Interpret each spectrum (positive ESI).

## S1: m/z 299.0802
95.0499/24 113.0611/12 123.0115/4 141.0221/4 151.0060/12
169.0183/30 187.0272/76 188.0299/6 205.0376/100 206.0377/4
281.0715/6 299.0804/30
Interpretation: Likely calcium adduct ion: CaC12H19O6+. Observed at 3.6 min.

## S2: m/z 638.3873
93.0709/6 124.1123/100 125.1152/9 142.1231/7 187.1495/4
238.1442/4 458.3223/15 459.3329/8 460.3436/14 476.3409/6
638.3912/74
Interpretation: Mass differences fit C6H12O6 to 458.3223. By mass alone: 142.1231 C8H16NO+, 124.1123 C8H14N+. Observed at 4.3 min.

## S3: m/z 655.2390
137.0592/42(C8H9O2+) 151.0389/100(C8H7O3+) 152.0414/11 163.0758/14(C10H11O2+) 169.0501/13(C8H9O4+)
175.0751/61(C11H11O2+) 176.0797/7 295.0824/5(C14H15O7+) 325.1439/17(C20H21O4+) 343.1555/8
Interpretation: Tentative composition C34H39O13+. Observed at 4.2 min.

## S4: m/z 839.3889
95.0862/12(C7H11+) 119.0865/18 121.1024/13 133.1012/14(C10H13+) 135.1154/11
145.0489/11(C6H9O4+) 145.1024/17 147.1191/15 157.1024/11 159.1174/28(C12H15+)
161.1316/10(C12H17+) 173.0979/9 177.1274/26(C12H17O+) 185.1332/13(C14H17+) 187.1501/25
189.1308/11 199.1481/9(C15H19+) 201.1281/9(C14H17O+) 203.1794/47(C15H23+) 205.1184/10
225.1667/9 253.1948/40(C19H25+) 254.1987/10 257.0996/13 259.0824/25
271.2059/37(C19H27O+) 281.1883/52 282.1945/10 283.2008/10 299.2012/100(C20H27O2+)
300.2047/19 425.2319/13(C26H33O5+) 443.2466/32(C19H39O11+) 444.2469/18 461.2523/36(C26H37O7+)
462.2550/12
Interpretation: C38H63O20+; most likely C38H62O20 as [M+H]+. No structure assigned. Likely class: Prenol lipids. Observed at 4.2 min.

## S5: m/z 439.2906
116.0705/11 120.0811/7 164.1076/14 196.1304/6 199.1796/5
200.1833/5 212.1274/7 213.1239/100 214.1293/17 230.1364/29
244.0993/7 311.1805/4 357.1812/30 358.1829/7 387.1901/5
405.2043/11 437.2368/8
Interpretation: By mass alone: 164.1076 C10H14NO+, 120.0811 C8H10N+, 116.0705 C5H10NO2+. Observed at 3.5 min.

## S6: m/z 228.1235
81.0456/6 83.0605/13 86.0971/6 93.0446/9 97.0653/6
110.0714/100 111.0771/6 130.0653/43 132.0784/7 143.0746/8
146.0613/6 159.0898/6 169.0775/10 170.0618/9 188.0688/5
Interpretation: Ion formula C11H18NO4+; adduct and structure open. A better scan would help confirm this. Observed at 3.4 min.

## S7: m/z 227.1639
83.0490/12(C5H7O+ (loss of C8H16O2)) 91.0546/6(C7H7+ (loss of C6H16O3)) 107.0866/18 109.1002/4(C8H13+ (loss of C5H10O3)) 125.0961/100(C8H13O+ (loss of C5H10O2))
126.0981/5 149.0930/8 154.0998/6
Interpretation: Tentative composition C13H23O3+. Another ion of the same compound would help confirm this. Observed at 4.1 min.

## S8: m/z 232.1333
67.0568/3 77.0393/7(C6H5+ (loss of C8H13NO2)) 80.0514/3 91.0545/22(C7H7+ (loss of C7H11NO2)) 93.0701/61(C7H9+ (loss of C7H9NO2))
94.0736/6 95.0494/7(C6H7O+ (loss of C8H11NO)) 105.0345/58 106.0380/6 110.0960/55(C7H12N+ (loss of C7H6O2))
111.0984/3 205.0380/3 232.1330/100(C14H18NO2+ (precursor))
Interpretation: [M+H]+ of C14H17NO2; best candidate, uncertain: [(1R,5S)-8-azabicyclo[3.2.1]octan-3-yl] benzoate, O=C(OC1CC2CCC(C1)N2)c1ccccc1. Likely class: Benzene and substituted derivatives. Observed at 3.7 min.
Chance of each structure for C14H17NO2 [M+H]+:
[(1R,5S)-8-azabicyclo[3.2.1]octan-3-yl] benzoate, O=C(OC1CC2CCC(C1)N2)c1ccccc1 0.70
not listed 0.30

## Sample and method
Source given for the study: food metagenome
MS platform: maXis
Study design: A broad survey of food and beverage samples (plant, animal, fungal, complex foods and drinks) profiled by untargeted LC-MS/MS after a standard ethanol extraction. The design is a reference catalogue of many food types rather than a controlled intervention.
Extract: ethanol-water (19:1)
Material: Hot_pepper_sauce
Method: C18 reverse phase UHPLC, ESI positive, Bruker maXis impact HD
Setting: solid material, frozen
Food category: food_source_plant
Project: GFOP - Food - Beverage - Data set 1
